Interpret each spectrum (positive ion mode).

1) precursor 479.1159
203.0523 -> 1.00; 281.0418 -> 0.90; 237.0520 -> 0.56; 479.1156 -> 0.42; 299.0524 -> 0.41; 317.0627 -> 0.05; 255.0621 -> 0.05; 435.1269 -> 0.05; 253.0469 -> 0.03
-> Likely 15-Demethylplumieride, CC(O)C1=CC2(C=CC3C(C(=O)O)=COC(OC4OC(CO)C(O)C(O)C4O)C32)OC1=O or a close isomer (C20H24O12, [M+Na]+). Likely class: Prenol lipids. (p = 0.72). RT 119 s.
Possible structures for C20H24O12 [M+Na]+ (probability): 15-Demethylplumieride, CC(O)C1=CC2(C=CC3C(C(=O)O)=COC(OC4OC(CO)C(O)C(O)C4O)C32)OC1=O (0.72) | something else (0.28)
Fragment ions: m/z 479.1156 C20H24NaO12+ (precursor) | m/z 435.1269 C19H24NaO10+ | m/z 317.0627 C14H14NaO7+ | m/z 299.0524 C14H12NaO6+ | m/z 281.0418 C14H10NaO5+ | m/z 255.0621 C13H12NaO4+ | m/z 237.0520 C13H10NaO3+ | m/z 203.0523 C6H12NaO6+

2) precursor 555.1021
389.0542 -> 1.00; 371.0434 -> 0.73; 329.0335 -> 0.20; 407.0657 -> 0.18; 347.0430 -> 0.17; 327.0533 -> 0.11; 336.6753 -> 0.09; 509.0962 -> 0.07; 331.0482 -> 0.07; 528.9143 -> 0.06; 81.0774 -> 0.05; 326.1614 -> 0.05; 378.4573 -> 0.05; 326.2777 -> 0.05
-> Candidate ion formulas, none certain: C21H23N4O12S+ (73% of fragment height). RT 238 s.

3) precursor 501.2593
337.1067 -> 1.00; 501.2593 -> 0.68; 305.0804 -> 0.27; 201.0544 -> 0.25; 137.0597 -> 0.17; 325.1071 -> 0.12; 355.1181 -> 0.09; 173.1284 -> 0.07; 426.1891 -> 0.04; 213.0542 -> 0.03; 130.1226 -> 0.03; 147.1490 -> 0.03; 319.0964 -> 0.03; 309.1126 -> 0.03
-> Low-mass fragments fit 173.1284 C8H17N2O2+, 137.0597 C8H9O2+. RT 258 s.

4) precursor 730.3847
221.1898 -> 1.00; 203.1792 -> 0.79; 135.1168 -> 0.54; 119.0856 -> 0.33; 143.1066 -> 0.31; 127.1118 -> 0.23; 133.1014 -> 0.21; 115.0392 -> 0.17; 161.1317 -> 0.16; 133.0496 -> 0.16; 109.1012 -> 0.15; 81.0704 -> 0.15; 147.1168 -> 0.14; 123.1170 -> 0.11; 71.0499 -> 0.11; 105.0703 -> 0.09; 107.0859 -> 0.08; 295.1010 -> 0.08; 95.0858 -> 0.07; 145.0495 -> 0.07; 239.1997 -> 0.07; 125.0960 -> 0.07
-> Candidate ion formulas, none certain: C32H60NO17+ (89% of fragment height). Top candidate: [M+NH4]+ of C32H56O17. Under C32H60NO17+: assigned ions: 239.1997 C15H27O2+, 221.1898 C15H25O+, 203.1792 C15H23+, 161.1317 C12H17+, 147.1168 C11H15+, 145.0495 C6H9O4+, 143.1066 C8H15O2+, 135.1168 C10H15+, 133.1014 C10H13+, 133.0496 C5H9O4+, 127.1118 C8H15O+, 125.0960 C8H13O+, 123.1170 C9H15+, 119.0856 C9H11+, 115.0392 C5H7O3+, 109.1012 C8H13+, 107.0859 C8H11+, 105.0703 C8H9+, 95.0858 C7H11+, 81.0704 C6H9+, 71.0499 C4H7O+. RT 262 s.

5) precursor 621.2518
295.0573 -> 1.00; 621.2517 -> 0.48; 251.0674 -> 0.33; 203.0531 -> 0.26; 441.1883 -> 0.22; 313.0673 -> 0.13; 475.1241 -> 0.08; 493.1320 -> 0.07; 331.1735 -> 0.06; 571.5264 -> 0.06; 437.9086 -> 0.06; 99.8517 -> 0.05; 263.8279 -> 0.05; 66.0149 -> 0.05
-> Best ion formula, uncertain: C29H42NaO13+. (p = 0.51). RT 436 s.
Fragment ions: m/z 621.2517 C29H42NaO13+ (precursor) | m/z 493.1320 C21H26NaO12+ | m/z 441.1883 C23H30NaO7+ | m/z 331.1735 C14H28NaO7+ | m/z 313.0673 C15H14NaO6+ | m/z 295.0573 C15H12NaO5+ | m/z 251.0674 C14H12NaO3+ | m/z 203.0531 C6H12NaO6+

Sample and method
Sample origin: Plumeria rubra
Acquired on: Orbitrap Fusion
Study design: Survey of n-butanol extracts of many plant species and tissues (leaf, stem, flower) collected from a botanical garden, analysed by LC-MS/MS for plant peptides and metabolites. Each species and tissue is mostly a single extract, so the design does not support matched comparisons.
Setting: botanical garden, adult live plants
Material: stem
Study: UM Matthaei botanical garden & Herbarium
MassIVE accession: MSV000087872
